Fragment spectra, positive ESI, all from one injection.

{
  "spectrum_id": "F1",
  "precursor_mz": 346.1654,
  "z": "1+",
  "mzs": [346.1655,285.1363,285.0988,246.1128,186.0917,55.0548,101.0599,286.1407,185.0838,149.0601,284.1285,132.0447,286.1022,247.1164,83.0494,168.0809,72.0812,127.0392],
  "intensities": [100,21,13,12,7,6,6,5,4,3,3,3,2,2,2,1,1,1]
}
Ion formula probably C19H24NO5+. This scan alone may not settle the call. (p = 0.73). It comes off at 1.0 min.
Assigned peaks: 55.0548 C4H7+; 72.0812 C4H10N+; 83.0494 C5H7O+; 101.0599 C5H9O2+; 127.0392 C6H7O3+; 132.0447 C8H6NO+; 149.0601 C9H9O2+; 168.0809 C12H10N+; 185.0838 C12H11NO+•; 186.0917 C12H12NO+; 246.1128 C14H16NO3+; 284.1285 C17H18NO3+ (C2H6O2 lost); 285.1363 C17H19NO3+•; 346.1655 precursor

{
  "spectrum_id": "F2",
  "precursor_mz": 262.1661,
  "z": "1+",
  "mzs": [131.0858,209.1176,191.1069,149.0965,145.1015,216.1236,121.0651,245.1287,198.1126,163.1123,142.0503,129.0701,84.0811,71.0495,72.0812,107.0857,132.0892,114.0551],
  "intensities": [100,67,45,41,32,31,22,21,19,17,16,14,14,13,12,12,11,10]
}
Precursor loses C2H6O to 216.1236. Small ions: 114.0551 C5H8NO2+, 84.0811 C5H10N+, 72.0812 C4H10N+, 71.0495 C4H7O+. Formula: undetermined. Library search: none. It comes off at 0.9 min.

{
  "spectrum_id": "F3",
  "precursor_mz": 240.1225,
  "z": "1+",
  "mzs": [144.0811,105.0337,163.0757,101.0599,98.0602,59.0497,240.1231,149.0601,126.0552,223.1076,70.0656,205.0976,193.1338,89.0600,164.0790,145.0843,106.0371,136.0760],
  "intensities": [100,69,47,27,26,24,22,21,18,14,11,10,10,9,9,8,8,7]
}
Ion formula probably C12H18NO4+. This scan alone may not settle the call. (p = 0.73). It comes off at 0.9 min.
Assigned peaks: 59.0497 C3H7O+; 70.0656 C4H8N+; 89.0600 C4H9O2+; 98.0602 C5H8NO+; 101.0599 C5H9O2+; 105.0337 C7H5O+; 126.0552 C6H8NO2+; 136.0760 C8H10NO+; 144.0811 C10H10N+ (C2H8O4 lost); 149.0601 C9H9O2+ (C3H9NO2 lost); 163.0757 C10H11O2+ (C2H7NO2 lost); 240.1231 precursor

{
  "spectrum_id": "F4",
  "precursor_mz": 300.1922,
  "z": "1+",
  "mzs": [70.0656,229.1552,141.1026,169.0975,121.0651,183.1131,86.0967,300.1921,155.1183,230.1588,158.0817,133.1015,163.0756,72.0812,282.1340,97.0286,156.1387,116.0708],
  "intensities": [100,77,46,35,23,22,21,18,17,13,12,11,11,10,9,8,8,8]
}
[M+H]+ of C14H25N3O4; a weak lead is Ala-Pro-Ile, CCC(C)C(NC(=O)C1CCCN1C(=O)C(C)N)C(=O)O or something close to it. (p = 0.50). It comes off at 1.1 min.
Possible structures for C14H25N3O4 [M+H]+ (probability): Ala-Pro-Ile, CCC(C)C(NC(=O)C1CCCN1C(=O)C(C)N)C(=O)O, p=8%; Ala-Pro-Leu, CC(C)CC(NC(=O)C1CCCN1C(=O)C(C)N)C(=O)O, p=3%; none of these, p=89%
Assigned peaks: 70.0656 C4H8N+; 72.0812 C4H10N+; 86.0967 C5H12N+; 97.0286 C5H5O2+; 116.0708 C5H10NO2+; 121.0651 C8H9O+; 133.1015 C10H13+; 141.1026 C7H13N2O+; 155.1183 C8H15N2O+; 156.1387 C9H18NO+; 158.0817 C7H12NO3+; 163.0756 C10H11O2+; 169.0975 C8H13N2O2+; 183.1131 C9H15N2O2+; 229.1552 C11H21N2O3+ (C3H5NO lost); 300.1921 precursor

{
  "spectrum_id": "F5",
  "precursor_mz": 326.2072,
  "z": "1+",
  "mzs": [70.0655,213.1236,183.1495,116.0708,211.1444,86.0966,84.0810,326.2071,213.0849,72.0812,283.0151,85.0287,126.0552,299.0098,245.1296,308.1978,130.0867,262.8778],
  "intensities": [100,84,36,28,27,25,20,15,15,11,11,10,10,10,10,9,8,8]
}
[M+H]+ of C16H27N3O4; a weak lead is Ile-Pro-Pro, CCC(C)C(N)C(=O)N1CCCC1C(=O)N1CCCC1C(=O)O or something close to it. Class: Polypeptides. (p = 0.53). It comes off at 1.0 min.
Possible structures for C16H27N3O4 [M+H]+ (probability): Ile-Pro-Pro, CCC(C)C(N)C(=O)N1CCCC1C(=O)N1CCCC1C(=O)O, p=53%; Leu-Pro-Pro, CC(C)CC(N)C(=O)N1CCCC1C(=O)N1CCCC1C(=O)O, p=13%; none of these, p=34%
Assigned peaks: 70.0655 C4H8N+; 72.0812 C4H10N+; 84.0810 C5H10N+; 85.0287 C4H5O2+; 86.0966 C5H12N+; 116.0708 C5H10NO2+; 126.0552 C6H8NO2+; 130.0867 C6H12NO2+; 183.1495 C10H19N2O+; 211.1444 C11H19N2O2+; 213.1236 C10H17N2O3+; 245.1296 C14H17N2O2+ (C2H11NO2 lost); 308.1978 C16H26N3O3+ (H2O lost); 326.2071 precursor

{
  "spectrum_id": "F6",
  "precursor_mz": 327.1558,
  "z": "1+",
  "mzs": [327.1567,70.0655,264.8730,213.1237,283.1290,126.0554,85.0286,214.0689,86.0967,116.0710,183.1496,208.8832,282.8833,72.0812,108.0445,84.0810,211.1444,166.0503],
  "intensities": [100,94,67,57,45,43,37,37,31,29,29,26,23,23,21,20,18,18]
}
Small ions: 126.0554 C6H8NO2+, 116.0710 C5H10NO2+, 108.0445 C6H6NO+, 86.0967 C5H12N+, 85.0286 C4H5O2+, 84.0810 C5H10N+, 72.0812 C4H10N+, 70.0655 C4H8N+. Formula: undetermined. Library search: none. It comes off at 1.1 min.

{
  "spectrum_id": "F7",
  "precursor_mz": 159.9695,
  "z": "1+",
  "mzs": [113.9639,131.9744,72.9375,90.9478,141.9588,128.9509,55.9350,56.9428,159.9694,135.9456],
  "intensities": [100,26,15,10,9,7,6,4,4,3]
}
Reads as inorganic or metal-containing ion. (p = 0.80). It comes off at 0.9 min.

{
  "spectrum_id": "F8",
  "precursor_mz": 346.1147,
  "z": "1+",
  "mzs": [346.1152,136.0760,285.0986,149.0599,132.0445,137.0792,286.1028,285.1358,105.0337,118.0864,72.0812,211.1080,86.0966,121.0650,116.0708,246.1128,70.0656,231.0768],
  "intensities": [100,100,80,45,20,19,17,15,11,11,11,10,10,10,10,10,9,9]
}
Ion formula probably C15H24NO4S2+. This spectrum alone may not be enough to confirm it. (p = 0.52). It comes off at 1.1 min.
Assigned peaks: 70.0656 C4H8N+; 72.0812 C4H10N+; 86.0966 C5H12N+; 105.0337 C7H5O+; 116.0708 C5H10NO2+; 118.0864 C5H12NO2+; 121.0650 C8H9O+; 132.0445 C8H6NO+; 136.0760 C8H10NO+; 149.0599 C9H9O2+; 246.1128 C14H16NO3+; 285.0986 C14H21O2S2+ (CH3NO2 lost); 346.1152 precursor

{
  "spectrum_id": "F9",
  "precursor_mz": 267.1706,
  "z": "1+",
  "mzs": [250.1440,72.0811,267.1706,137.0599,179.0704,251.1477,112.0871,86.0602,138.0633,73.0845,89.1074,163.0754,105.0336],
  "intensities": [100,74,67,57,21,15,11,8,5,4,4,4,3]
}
Likely COc1cc(CCC(=O)NCCCCN)ccc1O (C14H22N2O3, [M+H]+). Class: Phenols. (p = 0.75). It comes off at 0.9 min.
Possible structures for C14H22N2O3 [M+H]+ (probability): COc1cc(CCC(=O)NCCCCN)ccc1O, p=75%; none of these, p=25%
Assigned peaks: 72.0811 C4H10N+ (*CCCCN); 86.0602 C4H8NO+; 137.0599 C8H9O2+ (*Cc1ccc(O)c(OC)c1); 179.0704 C10H11O3+ (*C(=O)CCc1ccc(O)c(OC)c1); 250.1440 C14H20NO3+ (NH3 lost); 267.1706 precursor

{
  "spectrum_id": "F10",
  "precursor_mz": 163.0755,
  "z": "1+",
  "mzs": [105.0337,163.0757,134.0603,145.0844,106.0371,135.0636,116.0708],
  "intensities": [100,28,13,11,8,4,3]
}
Ion formula C10H11O2+; adduct and structure open. This scan alone may not settle the call. (p = 0.97). It comes off at 1.0 min.
Possible structures (probability): CC(C)C(=O)c1ccc(O)c(O)c1 as [M+H-H2O]+, p=30%; Allyl benzoate, C=CCOC(=O)c1ccccc1 as [M+H]+, p=9%; 1-(7-methoxycyclohepta-1,3,4,6-tetraen-1-yl)ethanone, COC1=CC=C=CC=C1C(C)=O as [M+H]+, p=7%; none of these, p=54%
Assigned peaks: 105.0337 C7H5O+ (C3H6O lost); 163.0757 precursor

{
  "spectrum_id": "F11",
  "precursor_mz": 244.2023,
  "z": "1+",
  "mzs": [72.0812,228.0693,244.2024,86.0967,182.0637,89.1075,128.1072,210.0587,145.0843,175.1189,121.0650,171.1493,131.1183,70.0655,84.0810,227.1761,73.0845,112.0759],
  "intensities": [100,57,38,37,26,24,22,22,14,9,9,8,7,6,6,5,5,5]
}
Ion C12H26N3O2+, likely [M+H]+ of C12H25N3O2; structure open. (p = 0.90). It comes off at 1.0 min.
Possible structures for C12H25N3O2 [M+H]+ (probability): CC(=O)NC(CC(C)C)C(=O)NCCCCN (in silico), p=12%; CCC(C)C(NC(C)=O)C(=O)NCCCCN (in silico), p=6%; none of these, p=82%
Assigned peaks: 70.0655 C4H8N+; 72.0812 C4H10N+; 84.0810 C5H10N+; 86.0967 C5H12N+; 89.1075 C4H13N2+; 112.0759 C6H10NO+; 121.0650 C8H9O+; 128.1072 C7H14NO+; 131.1183 C6H15N2O+; 171.1493 C9H19N2O+ (C3H7NO lost); 227.1761 C12H23N2O2+ (NH3 lost); 244.2024 precursor

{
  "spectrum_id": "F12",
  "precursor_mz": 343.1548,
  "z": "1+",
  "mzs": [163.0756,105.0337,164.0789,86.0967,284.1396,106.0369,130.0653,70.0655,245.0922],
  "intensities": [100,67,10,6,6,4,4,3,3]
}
[M+H]+ of C20H22O5; a weak lead is Di(propylene glycol) dibenzoate, CC(COCC(C)OC(=O)c1ccccc1)OC(=O)c1ccccc1 or something close to it. This scan alone may not settle the call. (p = 0.60). It comes off at 1.1 min.
Possible structures for C20H22O5 [M+H]+ (probability): Di(propylene glycol) dibenzoate, CC(COCC(C)OC(=O)c1ccccc1)OC(=O)c1ccccc1, p=39%; 2-(2-benzoyloxypropoxy)propyl benzoate, CC(COC(=O)c1ccccc1)OCC(C)OC(=O)c1ccccc1, p=22%; 3-(3-benzoyloxypropoxy)propyl benzoate, O=C(OCCCOCCCOC(=O)c1ccccc1)c1ccccc1, p=10%; 3-(2-benzoyloxypropoxy)propyl benzoate, CC(COCCCOC(=O)c1ccccc1)OC(=O)c1ccccc1, p=3%; none of these, p=26%
Assigned peaks: 105.0337 C7H5O+; 163.0756 C10H11O2+

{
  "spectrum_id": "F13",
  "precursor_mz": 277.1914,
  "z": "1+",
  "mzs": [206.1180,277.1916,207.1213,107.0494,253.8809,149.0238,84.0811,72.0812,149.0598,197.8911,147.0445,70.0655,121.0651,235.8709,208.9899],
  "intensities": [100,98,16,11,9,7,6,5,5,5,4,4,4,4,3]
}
Ion C16H25N2O2+, likely [M+H]+ of C16H24N2O2; structure open. This scan alone may not settle the call. (p = 0.77). It comes off at 1.0 min.
Assigned peaks: 72.0812 C4H10N+; 84.0811 C5H10N+; 107.0494 C7H7O+; 149.0598 C9H9O2+; 206.1180 C12H16NO2+ (C4H9N lost); 277.1916 precursor

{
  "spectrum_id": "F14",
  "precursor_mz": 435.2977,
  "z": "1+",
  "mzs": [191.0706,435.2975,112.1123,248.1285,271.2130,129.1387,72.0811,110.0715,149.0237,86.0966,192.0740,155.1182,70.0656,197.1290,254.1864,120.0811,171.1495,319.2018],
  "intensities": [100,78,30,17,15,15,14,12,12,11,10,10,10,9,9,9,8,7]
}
Small ions: 171.1495 C9H19N2O+, 155.1182 C8H15N2O+, 129.1387 C7H17N2+, 120.0811 C8H10N+, 112.1123 C7H14N+, 110.0715 C5H8N3+, 86.0966 C5H12N+, 72.0811 C4H10N+, 70.0656 C4H8N+. Formula candidates: C23H39N4O4+ 0.20. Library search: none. It comes off at 1.1 min.

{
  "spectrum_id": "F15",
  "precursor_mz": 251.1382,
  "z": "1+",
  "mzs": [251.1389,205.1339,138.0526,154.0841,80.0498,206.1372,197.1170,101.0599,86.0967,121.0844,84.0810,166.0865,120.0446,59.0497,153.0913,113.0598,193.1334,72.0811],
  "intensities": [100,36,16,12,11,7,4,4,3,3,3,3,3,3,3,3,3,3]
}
Precursor loses CH2O2 to 205.1339. Small ions: 166.0865 C9H12NO2+, 153.0913 C9H13O2+, 113.0598 C6H9O2+, 101.0599 C5H9O2+, 86.0967 C5H12N+, 84.0810 C5H10N+, 80.0498 C5H6N+, 72.0811 C4H10N+, 59.0497 C3H7O+. Formula: undetermined. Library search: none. It comes off at 1.1 min.

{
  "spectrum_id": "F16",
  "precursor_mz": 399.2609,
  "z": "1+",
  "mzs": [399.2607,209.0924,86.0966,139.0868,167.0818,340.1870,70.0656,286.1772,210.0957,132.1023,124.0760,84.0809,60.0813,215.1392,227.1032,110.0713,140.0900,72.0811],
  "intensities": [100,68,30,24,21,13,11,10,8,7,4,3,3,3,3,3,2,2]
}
Precursor loses C3H9N to 340.1870. Small ions: 167.0818 C8H11N2O2+, 139.0868 C7H11N2O+, 132.1023 C6H14NO2+, 124.0760 C7H10NO+, 86.0966 C5H12N+, 70.0656 C4H8N+. Formula candidates: C19H35N4O5+ 0.49. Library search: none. It comes off at 1.0 min.

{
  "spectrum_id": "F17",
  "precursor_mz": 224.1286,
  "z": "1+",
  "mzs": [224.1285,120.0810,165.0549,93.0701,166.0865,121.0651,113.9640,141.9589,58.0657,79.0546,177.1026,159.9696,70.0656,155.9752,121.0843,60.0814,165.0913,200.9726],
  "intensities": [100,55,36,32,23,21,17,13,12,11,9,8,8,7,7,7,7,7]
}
Ion formula C12H18NO3+; adduct and structure open. This scan alone may not settle the call. (p = 0.95). It comes off at 0.9 min.
Assigned peaks: 58.0657 C3H8N+; 60.0814 C3H10N+; 70.0656 C4H8N+; 79.0546 C6H7+; 93.0701 C7H9+; 120.0810 C8H10N+; 121.0651 C8H9O+; 165.0549 C9H9O3+ (C3H9N lost); 165.0913 C10H13O2+ (C2H5NO lost); 166.0865 C9H12NO2+ (C3H6O lost); 224.1285 precursor

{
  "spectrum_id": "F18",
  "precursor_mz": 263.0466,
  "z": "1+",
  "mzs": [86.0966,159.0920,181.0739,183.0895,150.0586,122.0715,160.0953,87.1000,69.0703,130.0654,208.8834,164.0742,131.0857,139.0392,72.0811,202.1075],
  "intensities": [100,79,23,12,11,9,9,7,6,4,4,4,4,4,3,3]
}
Ion C10H12N2NaO3S+, likely [M+Na]+ of C10H12N2O3S; structure open. (p = 0.85). It comes off at 1.0 min.
Assigned peaks: 69.0703 C5H9+; 130.0654 C9H8N+; 159.0920 C10H11N2+; 181.0739 C10H10N2Na+ (H2O3S lost); 183.0895 C10H12N2Na+ (SO3 lost)

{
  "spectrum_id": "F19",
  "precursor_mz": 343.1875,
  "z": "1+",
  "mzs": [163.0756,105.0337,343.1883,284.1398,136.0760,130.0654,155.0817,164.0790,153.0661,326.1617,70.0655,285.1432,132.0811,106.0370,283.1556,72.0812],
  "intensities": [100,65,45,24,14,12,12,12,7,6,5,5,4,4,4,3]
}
Ion formula probably C17H23N6O2+. (p = 0.68). It comes off at 1.1 min.
Possible structures for C17H22N6O2 [M+H]+ (probability): NC(N)=NCCCC1NC(=O)C(Cc2c[nH]c3ccccc23)NC1=O, p=23%; none of these, p=77%
Assigned peaks: 70.0655 C4H8N+; 105.0337 C7H5O+; 130.0654 C9H8N+; 136.0760 C8H10NO+; 153.0661 C7H9N2O2+; 155.0817 C7H11N2O2+; 163.0756 C10H11O2+; 284.1398 C16H18N3O2+ (CH5N3 lost); 326.1617 C17H20N5O2+ (NH3 lost); 343.1883 precursor

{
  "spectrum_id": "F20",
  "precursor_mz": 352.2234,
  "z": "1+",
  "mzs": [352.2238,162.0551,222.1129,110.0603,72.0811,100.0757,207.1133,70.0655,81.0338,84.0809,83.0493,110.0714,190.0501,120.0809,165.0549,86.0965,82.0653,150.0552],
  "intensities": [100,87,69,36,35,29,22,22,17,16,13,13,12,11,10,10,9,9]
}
Ion C18H30N3O4+, likely [M+H]+ of C18H29N3O4; structure open. This scan alone may not settle the call. (p = 0.81). It comes off at 0.9 min.
Possible structures for C18H29N3O4 [M+H]+ (probability): CC(=O)NCCCNCCCCNC(=O)CCc1ccc(O)c(O)c1 (in silico), p=15%; none of these, p=85%
Assigned peaks: 70.0655 C4H8N+; 72.0811 C4H10N+; 81.0338 C5H5O+; 82.0653 C5H8N+; 83.0493 C5H7O+; 84.0809 C5H10N+; 86.0965 C5H12N+; 100.0757 C5H10NO+; 110.0603 C6H8NO+; 110.0714 C5H8N3+; 120.0809 C8H10N+; 150.0552 C8H8NO2+; 162.0551 C9H8NO2+; 165.0549 C9H9O3+; 190.0501 C10H8NO3+; 207.1133 C11H15N2O2+; 222.1129 C12H16NO3+; 352.2238 precursor

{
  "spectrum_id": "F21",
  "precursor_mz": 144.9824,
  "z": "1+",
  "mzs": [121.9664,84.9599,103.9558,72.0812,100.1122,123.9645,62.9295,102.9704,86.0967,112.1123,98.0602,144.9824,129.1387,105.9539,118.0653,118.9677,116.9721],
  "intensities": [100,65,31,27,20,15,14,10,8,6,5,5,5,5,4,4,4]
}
Reads as inorganic or metal-containing ion. (p = 0.80). It comes off at 1.1 min.

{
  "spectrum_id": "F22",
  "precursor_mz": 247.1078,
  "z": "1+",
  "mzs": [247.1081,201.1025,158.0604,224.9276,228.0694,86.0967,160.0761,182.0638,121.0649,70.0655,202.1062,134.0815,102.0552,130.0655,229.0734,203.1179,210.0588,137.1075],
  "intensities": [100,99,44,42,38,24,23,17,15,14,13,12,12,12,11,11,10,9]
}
Ion C13H15N2O3+, likely [M+H]+ of C13H14N2O3; structure open. (p = 0.76). It comes off at 0.9 min.
Assigned peaks: 70.0655 C4H8N+; 102.0552 C4H8NO2+; 121.0649 C8H9O+; 130.0655 C9H8N+; 158.0604 C10H8NO+ (C3H7NO2 lost); 160.0761 C10H10NO+ (C3H5NO2 lost); 201.1025 C12H13N2O+ (CH2O2 lost); 203.1179 C12H15N2O+ (CO2 lost); 247.1081 precursor

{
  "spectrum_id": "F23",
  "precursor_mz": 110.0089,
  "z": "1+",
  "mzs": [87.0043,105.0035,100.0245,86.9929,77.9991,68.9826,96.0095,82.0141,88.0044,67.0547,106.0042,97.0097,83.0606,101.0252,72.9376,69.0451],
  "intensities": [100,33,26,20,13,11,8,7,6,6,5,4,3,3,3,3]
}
Likely magnesium adduct ion: MgC3H4NO2+. (p = 0.94). It comes off at 0.9 min.

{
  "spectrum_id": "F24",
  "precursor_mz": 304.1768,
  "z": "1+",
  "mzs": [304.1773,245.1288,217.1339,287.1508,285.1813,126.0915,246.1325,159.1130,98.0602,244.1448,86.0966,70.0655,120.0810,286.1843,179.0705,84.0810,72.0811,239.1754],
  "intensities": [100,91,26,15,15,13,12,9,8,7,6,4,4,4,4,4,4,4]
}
[M+H]+ of C15H21N5O2; probably N=C(N)NCCCC1NC(=O)C(Cc2ccccc2)NC1=O or a near isomer. Class: Carboxylic acids and derivatives. (p = 0.73). It comes off at 0.9 min.
Possible structures for C15H21N5O2 [M+H]+ (probability): N=C(N)NCCCC1NC(=O)C(Cc2ccccc2)NC1=O, p=73%; none of these, p=27%
Assigned peaks: 70.0655 C4H8N+; 72.0811 C4H10N+; 84.0810 C5H10N+; 86.0966 C5H12N+; 98.0602 C5H8NO+; 120.0810 C8H10N+; 126.0915 C7H12NO+; 159.1130 C7H15N2O2+; 217.1339 C13H17N2O+ (C2H5N3O lost); 244.1448 C14H18N3O+ (CH4N2O lost); 245.1288 C14H17N2O2+ (CH5N3 lost); 287.1508 C15H19N4O2+ (NH3 lost); 304.1773 precursor

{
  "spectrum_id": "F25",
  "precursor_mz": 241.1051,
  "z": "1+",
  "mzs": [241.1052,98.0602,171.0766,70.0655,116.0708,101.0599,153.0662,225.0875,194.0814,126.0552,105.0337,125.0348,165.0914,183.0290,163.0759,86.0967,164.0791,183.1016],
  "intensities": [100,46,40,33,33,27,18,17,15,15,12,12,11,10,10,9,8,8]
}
Small ions: 171.0766 C7H11N2O3+, 116.0708 C5H10NO2+, 101.0599 C5H9O2+, 98.0602 C5H8NO+, 86.0967 C5H12N+, 70.0655 C4H8N+. Formula candidates: C8H13N6O3+ 0.32. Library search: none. It comes off at 0.8 min.

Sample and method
Source: Mus musculus
Mass spectrometer: Q Exactive
Sample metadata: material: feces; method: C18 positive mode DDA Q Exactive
Dataset: Maternal Infant Mouse Antibiotics
Accession: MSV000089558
